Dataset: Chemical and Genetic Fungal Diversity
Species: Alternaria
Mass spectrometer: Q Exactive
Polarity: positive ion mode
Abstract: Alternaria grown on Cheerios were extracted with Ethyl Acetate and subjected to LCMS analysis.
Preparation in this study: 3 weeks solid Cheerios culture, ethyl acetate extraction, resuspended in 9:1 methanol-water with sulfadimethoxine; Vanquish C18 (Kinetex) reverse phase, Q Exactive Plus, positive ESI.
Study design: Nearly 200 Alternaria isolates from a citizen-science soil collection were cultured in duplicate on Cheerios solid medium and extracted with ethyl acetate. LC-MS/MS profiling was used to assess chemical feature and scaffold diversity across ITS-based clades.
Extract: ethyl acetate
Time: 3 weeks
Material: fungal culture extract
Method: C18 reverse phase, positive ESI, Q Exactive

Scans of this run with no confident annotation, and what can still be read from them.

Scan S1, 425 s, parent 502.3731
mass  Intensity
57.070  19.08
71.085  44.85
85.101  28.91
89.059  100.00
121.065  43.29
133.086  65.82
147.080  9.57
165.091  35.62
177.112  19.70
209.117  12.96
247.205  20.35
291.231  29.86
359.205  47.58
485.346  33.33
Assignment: Tentatively CCCCCCCCCc1ccc(OCCOCCOCCOCCOCCOCCO)cc1 or a related isomer (C27H48O7, [M+NH4]+).
Structure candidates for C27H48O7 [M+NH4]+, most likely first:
  CCCCCCC(C)(C)c1ccc(OCCOCCOCCOCCOCCOCCO)cc1: 21%
  CCCCCCCCCc1ccc(OCCOCCOCCOCCOCCOCCO)cc1: 14%
  not listed: 65%
Peak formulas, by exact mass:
  57.070 C4H9+
  71.085 C5H11+
  85.101 C6H13+
  121.065 C8H9O+
  147.080 C10H11O+
  165.091 C10H13O2+
  209.117 C12H17O3+
  247.205 C17H27O+
  359.205 C18H31O7+ (loss of C9H21N)
  485.346 C27H49O7+ (loss of NH3)

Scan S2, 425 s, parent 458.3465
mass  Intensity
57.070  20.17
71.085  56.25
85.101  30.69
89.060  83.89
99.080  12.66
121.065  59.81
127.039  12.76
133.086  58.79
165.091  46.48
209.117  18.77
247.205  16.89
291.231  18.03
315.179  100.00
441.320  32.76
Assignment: Tentatively CCCCCCCCCc1ccc(OCCOCCOCCOCCOCCO)cc1 or a related isomer (C25H44O6, [M+NH4]+).
Structure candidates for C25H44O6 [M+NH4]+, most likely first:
  CCCCCCC(C)(C)c1ccc(OCCOCCOCCOCCOCCO)cc1: 28%
  CCCCCCCCCc1ccc(OCCOCCOCCOCCOCCO)cc1: 14%
  not listed: 58%
Peak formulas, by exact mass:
  57.070 C4H9+
  71.085 C5H11+
  85.101 C6H13+
  99.080 C6H11O+
  121.065 C8H9O+
  127.039 C6H7O3+
  165.091 C10H13O2+
  209.117 C12H17O3+
  247.205 C17H27O+
  315.179 C16H27O6+ (loss of C9H21N)
  441.320 C25H45O6+ (loss of NH3)

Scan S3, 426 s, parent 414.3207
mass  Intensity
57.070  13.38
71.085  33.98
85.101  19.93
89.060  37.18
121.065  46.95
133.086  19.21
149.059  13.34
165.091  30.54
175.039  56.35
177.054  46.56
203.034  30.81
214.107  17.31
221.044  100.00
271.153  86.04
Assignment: Ion C23H44NO5+, likely [M+NH4]+ of C23H40O5; structure open.
Peak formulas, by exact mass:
  57.070 C4H9+
  71.085 C5H11+
  85.101 C6H13+
  121.065 C8H9O+
  149.059 C9H9O2+
  165.091 C10H13O2+
  177.054 C10H9O3+
  214.107 C10H16NO4+
  271.153 C14H23O5+ (loss of C9H21N)

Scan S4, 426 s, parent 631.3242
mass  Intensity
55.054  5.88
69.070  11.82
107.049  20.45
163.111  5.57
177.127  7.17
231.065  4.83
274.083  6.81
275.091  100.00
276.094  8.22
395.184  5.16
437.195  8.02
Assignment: Low-mass fragments fit 163.111 C11H15O+, 107.049 C7H7O+, 69.070 C5H9+, 55.054 C4H7+. Formula candidates: C38H47O8+ (score 0.44, explains 95%); C30H51N2O10S+ (score 0.31, explains 100%).

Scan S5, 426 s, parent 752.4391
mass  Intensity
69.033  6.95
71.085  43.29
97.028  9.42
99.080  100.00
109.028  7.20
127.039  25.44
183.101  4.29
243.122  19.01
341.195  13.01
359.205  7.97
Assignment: Tentative composition C36H66NO15+.
Peak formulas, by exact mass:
  69.033 C4H5O+
  71.085 C5H11+
  97.028 C5H5O2+
  99.080 C6H11O+
  109.028 C6H5O2+
  127.039 C6H7O3+
  183.101 C10H15O3+
  243.122 C12H19O5+
  341.195 C18H29O6+
  359.205 C18H31O7+

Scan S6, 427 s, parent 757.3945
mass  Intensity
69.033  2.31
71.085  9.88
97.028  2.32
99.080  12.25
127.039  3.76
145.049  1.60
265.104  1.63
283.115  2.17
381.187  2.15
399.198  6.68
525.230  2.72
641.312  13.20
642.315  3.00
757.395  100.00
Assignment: Ion C36H62NaO15+, likely [M+Na]+ of C36H62O15; structure open.
Peak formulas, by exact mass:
  69.033 C4H5O+
  71.085 C5H11+
  97.028 C5H5O2+
  99.080 C6H11O+
  127.039 C6H7O3+
  145.049 C6H9O4+
  265.104 C12H18NaO5+
  283.115 C12H20NaO6+
  381.187 C18H30NaO7+
  399.198 C18H32NaO8+
  525.230 C24H38NaO11+
  641.312 C30H50NaO13+ (loss of C6H12O2)
  757.395 C36H62NaO15+ precursor

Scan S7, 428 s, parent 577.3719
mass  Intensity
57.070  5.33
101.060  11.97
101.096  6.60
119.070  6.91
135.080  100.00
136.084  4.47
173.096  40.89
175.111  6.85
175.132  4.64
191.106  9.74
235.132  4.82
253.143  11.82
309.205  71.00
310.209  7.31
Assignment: Tentative composition C33H53O8+.
Peak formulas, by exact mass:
  57.070 C4H9+
  101.060 C5H9O2+
  101.096 C6H13O+
  119.070 C5H11O3+
  135.080 C9H11O+
  173.096 C12H13O+
  175.111 C12H15O+
  175.132 C9H19O3+
  191.106 C12H15O2+
  235.132 C14H19O3+
  253.143 C14H21O4+
  309.205 C18H29O4+

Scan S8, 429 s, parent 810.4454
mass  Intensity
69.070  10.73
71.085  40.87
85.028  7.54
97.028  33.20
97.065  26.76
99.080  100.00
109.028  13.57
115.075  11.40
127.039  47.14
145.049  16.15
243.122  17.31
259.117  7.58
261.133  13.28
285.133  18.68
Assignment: Ion C38H68NO17+, likely [M+NH4]+ of C38H64O17; structure open. Likely class: Saccharolipids.
Peak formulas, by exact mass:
  69.070 C5H9+
  71.085 C5H11+
  85.028 C4H5O2+
  97.028 C5H5O2+
  97.065 C6H9O+
  99.080 C6H11O+
  109.028 C6H5O2+
  115.075 C6H11O2+
  127.039 C6H7O3+
  145.049 C6H9O4+
  243.122 C12H19O5+
  259.117 C12H19O6+
  261.133 C12H21O6+
  285.133 C14H21O6+

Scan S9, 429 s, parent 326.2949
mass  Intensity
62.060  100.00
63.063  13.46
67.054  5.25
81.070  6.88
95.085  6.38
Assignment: Low-mass fragments fit 95.085 C7H11+, 81.070 C6H9+, 67.054 C5H7+, 62.060 C2H8NO+.

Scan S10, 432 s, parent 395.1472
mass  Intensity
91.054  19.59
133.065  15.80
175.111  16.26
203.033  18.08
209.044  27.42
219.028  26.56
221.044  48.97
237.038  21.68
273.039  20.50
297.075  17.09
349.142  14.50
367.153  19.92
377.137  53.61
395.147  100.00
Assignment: Neutral losses: H2O to 377.137, CO to 367.153, CH2O2 to 349.142. Formula candidates: C23H23O6+ (score 0.85, explains 95%). If C23H23O6+: assigned ions: 377.137 C23H21O5+, 367.153 C22H23O5+, 349.142 C22H21O4+, 297.075 C17H13O5+, 273.039 C14H9O6+, 237.038 C11H9O6+, 221.044 C11H9O5+, 219.028 C11H7O5+, 209.044 C10H9O5+, 203.033 C11H7O4+, 175.111 C12H15O+, 133.065 C9H9O+, 91.054 C7H7+.

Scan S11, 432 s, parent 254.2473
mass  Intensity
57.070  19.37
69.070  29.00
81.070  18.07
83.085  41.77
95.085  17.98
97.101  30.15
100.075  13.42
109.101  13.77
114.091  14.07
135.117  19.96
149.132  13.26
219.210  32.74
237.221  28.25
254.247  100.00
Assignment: Ion C16H32NO+, likely [M+H]+ of C16H31NO; structure open. Likely class: Fatty Acyls.
Peak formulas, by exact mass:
  57.070 C4H9+ (loss of C12H23NO)
  69.070 C5H9+ (loss of C11H23NO)
  81.070 C6H9+ (loss of C10H23NO)
  83.085 C6H11+ (loss of C10H21NO)
  95.085 C7H11+ (loss of C9H21NO)
  97.101 C7H13+ (loss of C9H19NO)
  100.075 C5H10NO+ (loss of C11H22)
  109.101 C8H13+ (loss of C8H19NO)
  114.091 C6H12NO+ (loss of C10H20)
  135.117 C10H15+ (loss of C6H17NO)
  219.210 C16H27+ (loss of H2O + NH3)
  237.221 C16H29O+ (loss of NH3)
  254.247 C16H32NO+ precursor

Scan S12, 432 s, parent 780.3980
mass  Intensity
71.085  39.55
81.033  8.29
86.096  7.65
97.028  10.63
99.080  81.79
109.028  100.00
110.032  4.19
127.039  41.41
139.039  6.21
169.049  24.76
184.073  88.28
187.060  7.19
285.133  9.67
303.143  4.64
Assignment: Low-mass fragments fit 169.049 C8H9O4+, 139.039 C7H7O3+, 127.039 C6H7O3+, 109.028 C6H5O2+, 99.080 C6H11O+, 97.028 C5H5O2+, 86.096 C5H12N+, 81.033 C5H5O+, 71.085 C5H11+.

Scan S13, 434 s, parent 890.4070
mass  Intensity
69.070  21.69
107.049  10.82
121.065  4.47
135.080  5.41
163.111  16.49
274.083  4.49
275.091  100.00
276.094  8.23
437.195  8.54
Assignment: Low-mass fragments fit 163.111 C11H15O+, 135.080 C9H11O+, 107.049 C7H7O+, 69.070 C5H9+.

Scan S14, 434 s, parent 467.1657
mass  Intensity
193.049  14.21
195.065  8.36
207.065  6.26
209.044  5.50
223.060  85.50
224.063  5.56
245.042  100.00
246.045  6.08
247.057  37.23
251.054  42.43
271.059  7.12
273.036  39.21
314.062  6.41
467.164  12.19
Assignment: Ion C24H28NaO8+, likely [M+Na]+ of C24H28O8; structure open. Another ion of the same compound would help confirm this.
Peak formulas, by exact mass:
  193.049 C10H9O4+
  195.065 C10H11O4+
  207.065 C11H11O4+
  209.044 C10H9O5+
  223.060 C11H11O5+
  245.042 C11H10NaO5+
  247.057 C11H12NaO5+
  251.054 C12H11O6+
  271.059 C15H11O5+ (loss of C9H17NaO3)
  273.036 C12H10NaO6+ (loss of C12H18O2)
  467.164 C24H28NaO8+ precursor

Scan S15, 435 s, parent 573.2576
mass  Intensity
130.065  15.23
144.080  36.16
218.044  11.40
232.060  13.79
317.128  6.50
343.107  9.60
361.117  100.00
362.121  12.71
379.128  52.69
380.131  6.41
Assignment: Low-mass fragments fit 144.080 C10H10N+, 130.065 C9H8N+.

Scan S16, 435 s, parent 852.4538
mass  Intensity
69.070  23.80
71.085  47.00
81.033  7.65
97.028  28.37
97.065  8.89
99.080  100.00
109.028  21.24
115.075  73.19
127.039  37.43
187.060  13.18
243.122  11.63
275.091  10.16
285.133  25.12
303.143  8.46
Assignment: Low-mass fragments fit 127.039 C6H7O3+, 115.075 C6H11O2+, 109.028 C6H5O2+, 99.080 C6H11O+, 97.065 C6H9O+, 97.028 C5H5O2+, 81.033 C5H5O+, 71.085 C5H11+, 69.070 C5H9+.

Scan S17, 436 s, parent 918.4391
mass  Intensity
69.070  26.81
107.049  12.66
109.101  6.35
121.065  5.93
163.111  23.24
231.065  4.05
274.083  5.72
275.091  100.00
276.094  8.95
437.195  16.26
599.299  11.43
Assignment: Low-mass fragments fit 163.111 C11H15O+, 121.065 C8H9O+, 109.101 C8H13+, 107.049 C7H7O+, 69.070 C5H9+.

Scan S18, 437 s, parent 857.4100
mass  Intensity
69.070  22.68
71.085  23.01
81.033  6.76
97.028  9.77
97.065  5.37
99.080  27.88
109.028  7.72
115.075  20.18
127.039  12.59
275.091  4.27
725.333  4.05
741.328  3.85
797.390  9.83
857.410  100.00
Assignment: Tentative composition C40H66NaO18+. Another ion of the same compound would help confirm this.
Peak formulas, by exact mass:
  69.070 C5H9+
  71.085 C5H11+
  81.033 C5H5O+
  97.028 C5H5O2+
  97.065 C6H9O+
  99.080 C6H11O+
  109.028 C6H5O2+
  115.075 C6H11O2+
  127.039 C6H7O3+
  275.091 C15H15O5+
  725.333 C34H54NaO15+ (loss of C6H12O3)
  741.328 C34H54NaO16+ (loss of C6H12O2)
  797.390 C38H62NaO16+ (loss of C2H4O2)
  857.410 C40H66NaO18+ precursor

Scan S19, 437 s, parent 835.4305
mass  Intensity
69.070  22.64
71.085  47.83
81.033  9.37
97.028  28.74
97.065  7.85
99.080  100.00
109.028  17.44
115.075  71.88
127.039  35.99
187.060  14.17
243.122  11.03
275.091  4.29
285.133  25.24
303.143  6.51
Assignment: Tentative composition C40H67O18+.
Peak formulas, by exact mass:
  69.070 C5H9+
  71.085 C5H11+
  81.033 C5H5O+
  97.028 C5H5O2+
  97.065 C6H9O+
  99.080 C6H11O+
  109.028 C6H5O2+
  115.075 C6H11O2+
  127.039 C6H7O3+
  187.060 C8H11O5+
  243.122 C12H19O5+
  275.091 C15H15O5+
  285.133 C14H21O6+
  303.143 C14H23O7+

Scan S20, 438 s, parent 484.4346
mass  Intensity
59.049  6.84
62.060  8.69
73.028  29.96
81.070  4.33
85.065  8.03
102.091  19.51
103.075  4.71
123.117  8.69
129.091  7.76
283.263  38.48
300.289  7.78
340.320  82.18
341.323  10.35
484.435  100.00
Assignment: Tentative composition C29H58NO4+.
Peak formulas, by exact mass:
  59.049 C3H7O+
  62.060 C2H8NO+
  73.028 C3H5O2+
  81.070 C6H9+
  85.065 C5H9O+
  102.091 C5H12NO+
  103.075 C5H11O2+
  123.117 C9H15+
  129.091 C7H13O2+
  283.263 C18H35O2+
  300.289 C18H38NO2+ (loss of C11H20O2)
  340.320 C21H42NO2+ (loss of C8H16O2)
  484.435 C29H58NO4+ precursor

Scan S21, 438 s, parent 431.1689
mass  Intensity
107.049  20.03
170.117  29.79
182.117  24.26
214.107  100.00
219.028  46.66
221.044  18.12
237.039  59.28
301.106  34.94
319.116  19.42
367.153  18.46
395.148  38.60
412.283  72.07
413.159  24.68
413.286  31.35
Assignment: Tentative composition C23H27O8+.
Peak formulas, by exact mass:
  107.049 C7H7O+
  219.028 C11H7O5+
  221.044 C11H9O5+
  237.039 C11H9O6+ (loss of C12H18O2)
  301.106 C17H17O5+ (loss of C6H10O3)
  319.116 C17H19O6+ (loss of C6H8O2)
  367.153 C22H23O5+ (loss of CH2O2 + H2O)
  395.148 C23H23O6+ (loss of 2 H2O)
  413.159 C23H25O7+ (loss of H2O)

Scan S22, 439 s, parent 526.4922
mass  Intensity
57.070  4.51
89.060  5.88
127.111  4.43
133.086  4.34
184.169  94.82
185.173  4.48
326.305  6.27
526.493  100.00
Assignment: Tentative composition C31H64N3O3+.
Structure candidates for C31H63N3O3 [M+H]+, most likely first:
  CCCCCCCC(=O)NCCCNCCCCNC(=O)CCCCCCCCCCCCCCCO (in silico): 6%
  CCCCCCCCCCCCCC(O)CC(=O)NCCCCNCCCNC(=O)CCCCCCC (in silico): 4%
  not listed: 90%
Peak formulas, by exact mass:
  57.070 C4H9+
  127.111 C8H15O+
  184.169 C11H22NO+
  326.305 C20H40NO2+
  526.493 C31H64N3O3+ precursor

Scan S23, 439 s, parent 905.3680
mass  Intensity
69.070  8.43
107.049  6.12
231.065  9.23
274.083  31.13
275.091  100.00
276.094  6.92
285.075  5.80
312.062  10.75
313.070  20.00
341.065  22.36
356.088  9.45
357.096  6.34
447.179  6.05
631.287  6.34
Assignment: Low-mass fragments fit 107.049 C7H7O+, 69.070 C5H9+.

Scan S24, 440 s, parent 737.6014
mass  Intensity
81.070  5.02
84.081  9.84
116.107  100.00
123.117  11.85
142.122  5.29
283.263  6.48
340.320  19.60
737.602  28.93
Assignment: Formula candidates: C43H81N2O7+ (score 0.81, explains 90%). If C43H81N2O7+: peaks explained: 340.320 C21H42NO2+, 283.263 C18H35O2+, 142.122 C8H16NO+, 123.117 C9H15+, 116.107 C6H14NO+, 84.081 C5H10N+, 81.070 C6H9+.

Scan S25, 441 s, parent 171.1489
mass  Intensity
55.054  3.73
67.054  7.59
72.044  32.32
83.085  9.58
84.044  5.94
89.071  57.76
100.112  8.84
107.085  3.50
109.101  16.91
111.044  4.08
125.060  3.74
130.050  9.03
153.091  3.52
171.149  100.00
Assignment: Ion C9H19N2O+, likely [M+H]+ of C9H18N2O; structure open. A better scan would help confirm this.
Peak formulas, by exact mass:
  55.054 C4H7+ (loss of C5H12N2O)
  67.054 C5H7+ (loss of C4H12N2O)
  72.044 C3H6NO+ (loss of C6H13N)
  83.085 C6H11+ (loss of C3H8N2O)
  84.044 C4H6NO+ (loss of C5H13N)
  89.071 C3H9N2O+ (loss of C6H10)
  100.112 C6H14N+ (loss of C3H5NO)
  107.085 C8H11+ (loss of CH8N2O)
  109.101 C8H13+ (loss of CH6N2O)
  171.149 C9H19N2O+ precursor

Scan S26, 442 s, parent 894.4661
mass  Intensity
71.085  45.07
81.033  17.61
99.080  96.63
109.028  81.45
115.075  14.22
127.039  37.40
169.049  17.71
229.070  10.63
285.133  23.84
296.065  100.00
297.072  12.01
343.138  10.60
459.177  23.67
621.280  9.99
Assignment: Tentative composition C42H72NO19+.
Peak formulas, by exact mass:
  71.085 C5H11+
  81.033 C5H5O+
  99.080 C6H11O+
  109.028 C6H5O2+
  115.075 C6H11O2+
  127.039 C6H7O3+
  169.049 C8H9O4+
  229.070 C10H13O6+
  285.133 C14H21O6+
  343.138 C16H23O8+

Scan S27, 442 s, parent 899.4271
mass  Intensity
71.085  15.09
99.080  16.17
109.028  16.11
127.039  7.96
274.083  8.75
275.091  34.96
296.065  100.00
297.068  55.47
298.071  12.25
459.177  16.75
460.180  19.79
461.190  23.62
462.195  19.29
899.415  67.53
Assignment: Low-mass fragments fit 127.039 C6H7O3+, 109.028 C6H5O2+, 99.080 C6H11O+, 71.085 C5H11+.

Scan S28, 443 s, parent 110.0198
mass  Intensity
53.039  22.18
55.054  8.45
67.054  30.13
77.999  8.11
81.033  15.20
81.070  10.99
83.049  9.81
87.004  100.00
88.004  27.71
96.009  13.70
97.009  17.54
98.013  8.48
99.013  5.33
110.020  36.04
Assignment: Probably not a sample metabolite as such: magnesium adduct ion, MgC2H4N3O+. A better scan would help confirm this.

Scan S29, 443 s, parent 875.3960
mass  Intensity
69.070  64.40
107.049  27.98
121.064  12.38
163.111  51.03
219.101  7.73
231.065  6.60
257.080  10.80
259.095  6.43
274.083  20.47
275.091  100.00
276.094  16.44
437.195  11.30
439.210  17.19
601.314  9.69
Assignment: Low-mass fragments fit 163.111 C11H15O+, 121.064 C8H9O+, 107.049 C7H7O+, 69.070 C5H9+.
